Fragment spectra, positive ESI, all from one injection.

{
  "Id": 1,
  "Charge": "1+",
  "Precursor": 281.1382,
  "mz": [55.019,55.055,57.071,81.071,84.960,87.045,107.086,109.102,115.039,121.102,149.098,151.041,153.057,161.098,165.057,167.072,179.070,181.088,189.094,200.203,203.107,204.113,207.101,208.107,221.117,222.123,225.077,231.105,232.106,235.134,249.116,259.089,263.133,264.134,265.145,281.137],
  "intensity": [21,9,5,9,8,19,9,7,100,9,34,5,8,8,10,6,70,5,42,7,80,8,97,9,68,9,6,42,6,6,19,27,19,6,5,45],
  "ion": ["C3H3O+","C4H7+","C4H9+","C6H9+","","C4H7O2+","C8H11+","","C5H7O3+","","","","","","","","C10H11O3+","","","","C13H15O2+","","C12H15O3+","","C13H17O3+","","","","","C14H19O3+","","","","","","precursor"]
}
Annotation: Ion formula probably C15H21O5+. Observed at 3.4 min.

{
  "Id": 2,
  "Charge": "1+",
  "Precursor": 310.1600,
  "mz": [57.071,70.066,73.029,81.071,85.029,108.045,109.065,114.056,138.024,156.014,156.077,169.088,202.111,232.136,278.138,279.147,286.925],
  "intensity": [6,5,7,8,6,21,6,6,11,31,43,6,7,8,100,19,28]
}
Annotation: Fragments with one fitting formula: 114.056 C5H8NO2+, 109.065 C7H9O+, 85.029 C4H5O2+, 81.071 C6H9+, 73.029 C3H5O2+, 57.071 C4H9+. Formula: undetermined. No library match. Observed at 3.4 min.

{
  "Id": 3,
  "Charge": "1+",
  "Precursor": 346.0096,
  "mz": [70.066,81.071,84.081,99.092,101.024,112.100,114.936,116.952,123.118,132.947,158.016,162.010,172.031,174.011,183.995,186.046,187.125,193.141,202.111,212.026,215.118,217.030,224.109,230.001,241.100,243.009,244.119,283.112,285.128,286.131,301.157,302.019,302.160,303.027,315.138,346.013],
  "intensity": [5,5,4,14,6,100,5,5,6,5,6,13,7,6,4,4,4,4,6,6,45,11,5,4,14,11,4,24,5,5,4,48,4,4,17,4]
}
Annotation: Mass differences fit CO2 to 302.019. Fragments with one fitting formula: 101.024 C4H5O3+, 99.092 C5H11N2+. Formula: undetermined. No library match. Observed at 3.4 min.

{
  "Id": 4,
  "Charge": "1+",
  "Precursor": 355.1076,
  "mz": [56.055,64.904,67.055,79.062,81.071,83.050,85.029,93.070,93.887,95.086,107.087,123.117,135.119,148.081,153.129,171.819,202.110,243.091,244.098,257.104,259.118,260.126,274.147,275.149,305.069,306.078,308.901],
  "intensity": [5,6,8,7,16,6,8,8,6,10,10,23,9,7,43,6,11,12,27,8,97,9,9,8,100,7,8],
  "ion": ["","","C5H7+","","C6H9+","C5H7O+","C4H5O2+","C7H9+","","C7H11+","","C9H15+","","","","","C12H14N2O+•","C9H15N4O2S+","C9H16N4O2S+•","C13H13N4O2+","C13H15N4O2+","","","C14H19N4O2+","C13H13N4O3S+","",""]
}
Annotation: C14H19N4O5S+; most likely C14H18N4O5S as [M+H]+. No structure assigned. A better scan would help confirm this. Observed at 3.4 min.

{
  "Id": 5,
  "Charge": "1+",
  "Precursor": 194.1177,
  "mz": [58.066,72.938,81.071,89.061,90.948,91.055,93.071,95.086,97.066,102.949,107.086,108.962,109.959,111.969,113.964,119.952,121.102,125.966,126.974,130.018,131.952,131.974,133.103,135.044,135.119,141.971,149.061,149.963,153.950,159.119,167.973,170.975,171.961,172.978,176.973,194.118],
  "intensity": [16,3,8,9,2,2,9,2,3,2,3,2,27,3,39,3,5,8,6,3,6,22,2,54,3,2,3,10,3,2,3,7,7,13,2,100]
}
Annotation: Ion formula probably C11H16NO2+. Observed at 3.5 min.

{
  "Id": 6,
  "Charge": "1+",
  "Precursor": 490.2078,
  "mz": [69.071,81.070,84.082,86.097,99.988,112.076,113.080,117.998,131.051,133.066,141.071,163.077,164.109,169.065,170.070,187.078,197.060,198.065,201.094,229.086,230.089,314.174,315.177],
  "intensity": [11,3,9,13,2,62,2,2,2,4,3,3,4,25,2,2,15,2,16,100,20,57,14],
  "ion": ["C5H9+","","C5H10N+","C5H12N+","","C6H10NO+","","","","","","","","C12H9O+","","","C13H9O2+","","","C14H13O3+","","C19H24NO3+",""]
}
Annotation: C25H32NO9+; most likely C25H31NO9 as [M+H]+. No structure assigned. Class: Organooxygen compounds. Observed at 3.5 min.
Chance of each structure for C25H31NO9 [M+H]+: COc1cc(C=CC=CC=CC(=O)N2CCCCC2)ccc1OC1OC(C(=O)O)C(O)C(O)C1O (in silico) 15% | none of these 85%

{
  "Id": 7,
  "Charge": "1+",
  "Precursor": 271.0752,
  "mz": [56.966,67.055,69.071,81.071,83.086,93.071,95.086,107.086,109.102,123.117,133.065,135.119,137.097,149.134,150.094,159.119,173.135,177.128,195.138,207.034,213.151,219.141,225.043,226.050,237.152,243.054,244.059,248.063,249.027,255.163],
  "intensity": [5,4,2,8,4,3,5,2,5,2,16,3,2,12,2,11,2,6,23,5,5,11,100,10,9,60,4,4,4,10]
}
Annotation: Reads as siloxane background ion. A better scan would help confirm this. Observed at 3.5 min.

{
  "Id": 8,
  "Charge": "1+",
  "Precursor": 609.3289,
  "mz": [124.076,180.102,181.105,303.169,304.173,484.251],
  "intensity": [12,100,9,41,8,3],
  "ion": ["C7H10NO+","C10H14NO2+","","C17H23N2O3+","",""]
}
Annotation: C33H45N4O7+; most likely C33H44N4O7 as [M+H]+. No structure assigned. Class: Tetrapyrroles and derivatives. Observed at 3.5 min.
Chance of each structure for C33H44N4O7 [M+H]+: CCC1=C(C)C(Cc2[nH]c(Cc3[nH]c(CC4NC(=O)C(C)=C4CCO)c(C)c3CCC(=O)O)c(CCC(=O)O)c2C)NC1=O 30% | CC=C1C(=O)NC(Cc2[nH]c(Cc3[nH]c(=CC4NC(=O)C(C)C4CC)c(=CO)c3CCC(=O)O)c(CCC(=O)O)c2C)C1C 4% | CCC1C(=O)NC(Cc2[nH]c(Cc3[nH]c(C=C4NC(=O)C(C)C4CC)c(C)c3CCC(=O)O)c(CCC(=O)O)c2C)C1=CO 4% | none of these 62%

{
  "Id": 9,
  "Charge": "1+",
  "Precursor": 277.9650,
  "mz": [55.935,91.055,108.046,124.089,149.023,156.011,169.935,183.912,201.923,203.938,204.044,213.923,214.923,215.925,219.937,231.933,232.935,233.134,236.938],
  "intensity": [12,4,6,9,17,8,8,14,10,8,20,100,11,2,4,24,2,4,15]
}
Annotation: Reads as inorganic or metal-containing ion. Observed at 3.5 min.

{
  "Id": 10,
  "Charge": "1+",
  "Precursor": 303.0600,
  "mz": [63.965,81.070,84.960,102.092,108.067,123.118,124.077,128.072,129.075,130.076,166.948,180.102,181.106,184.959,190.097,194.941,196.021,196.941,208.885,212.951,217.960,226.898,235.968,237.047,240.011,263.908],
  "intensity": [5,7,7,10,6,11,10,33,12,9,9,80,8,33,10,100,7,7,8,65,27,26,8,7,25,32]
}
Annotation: Reads as inorganic or metal-containing ion. A better scan would help confirm this. Observed at 3.5 min.

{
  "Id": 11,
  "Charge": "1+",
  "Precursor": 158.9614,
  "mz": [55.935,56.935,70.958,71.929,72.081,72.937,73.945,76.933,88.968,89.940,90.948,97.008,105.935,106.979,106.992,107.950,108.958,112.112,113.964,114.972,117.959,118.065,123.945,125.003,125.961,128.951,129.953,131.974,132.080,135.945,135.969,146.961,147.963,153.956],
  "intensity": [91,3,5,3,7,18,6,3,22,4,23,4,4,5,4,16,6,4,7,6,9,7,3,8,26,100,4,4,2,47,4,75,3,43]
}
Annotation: Reads as inorganic or metal-containing ion. Observed at 3.5 min.

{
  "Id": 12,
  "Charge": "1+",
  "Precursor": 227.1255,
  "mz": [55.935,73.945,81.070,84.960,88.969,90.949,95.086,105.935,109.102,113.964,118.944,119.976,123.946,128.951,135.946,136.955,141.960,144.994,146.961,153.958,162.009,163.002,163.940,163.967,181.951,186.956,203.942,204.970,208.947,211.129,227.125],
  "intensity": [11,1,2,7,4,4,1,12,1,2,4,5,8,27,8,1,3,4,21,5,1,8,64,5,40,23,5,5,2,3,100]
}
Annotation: Reads as inorganic or metal-containing ion. Observed at 3.5 min.

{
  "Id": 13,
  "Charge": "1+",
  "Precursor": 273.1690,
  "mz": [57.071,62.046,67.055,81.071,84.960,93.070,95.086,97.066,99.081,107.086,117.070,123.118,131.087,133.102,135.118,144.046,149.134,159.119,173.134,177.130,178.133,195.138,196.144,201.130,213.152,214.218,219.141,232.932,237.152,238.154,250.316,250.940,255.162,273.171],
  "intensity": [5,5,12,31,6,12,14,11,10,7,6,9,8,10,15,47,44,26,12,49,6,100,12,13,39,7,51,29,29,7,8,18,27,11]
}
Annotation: Ion formula probably C14H25O5+. Another ion of the same compound would help confirm this. Some main peaks are unassigned, so the spectrum may be mixed. Observed at 3.5 min.

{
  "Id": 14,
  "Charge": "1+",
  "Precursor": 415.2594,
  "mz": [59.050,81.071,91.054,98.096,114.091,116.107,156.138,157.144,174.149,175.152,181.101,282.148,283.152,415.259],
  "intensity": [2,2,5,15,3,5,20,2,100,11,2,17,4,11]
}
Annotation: Fragments with one fitting formula: 98.096 C6H12N+, 91.054 C7H7+. Candidate ion formulas, none certain: C24H35N2O4+ 0.35. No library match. Observed at 3.6 min.

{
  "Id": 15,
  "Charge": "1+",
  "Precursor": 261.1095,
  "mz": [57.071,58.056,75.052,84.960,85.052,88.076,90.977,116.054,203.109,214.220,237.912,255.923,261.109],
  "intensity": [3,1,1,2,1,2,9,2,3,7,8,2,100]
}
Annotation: Reads as inorganic or metal-containing ion. A better scan would help confirm this. Observed at 3.6 min.

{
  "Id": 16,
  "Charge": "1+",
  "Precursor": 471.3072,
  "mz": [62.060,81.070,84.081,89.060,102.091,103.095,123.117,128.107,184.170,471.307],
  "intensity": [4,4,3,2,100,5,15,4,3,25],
  "ion": ["C2H8NO+","C6H9+","","","C5H12NO+","","C9H15+","C7H14NO+","","precursor"]
}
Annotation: Ion formula probably C24H43N2O7+. Observed at 3.6 min.

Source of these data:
Organism: Homo sapiens
Acquired on: Q Exactive
Study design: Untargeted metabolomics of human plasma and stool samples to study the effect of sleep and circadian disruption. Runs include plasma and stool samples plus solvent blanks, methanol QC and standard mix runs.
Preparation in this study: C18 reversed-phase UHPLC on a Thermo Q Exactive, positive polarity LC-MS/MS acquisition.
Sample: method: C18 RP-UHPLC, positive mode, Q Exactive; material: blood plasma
Study: ONR HumanStudy
Tags: Sleep
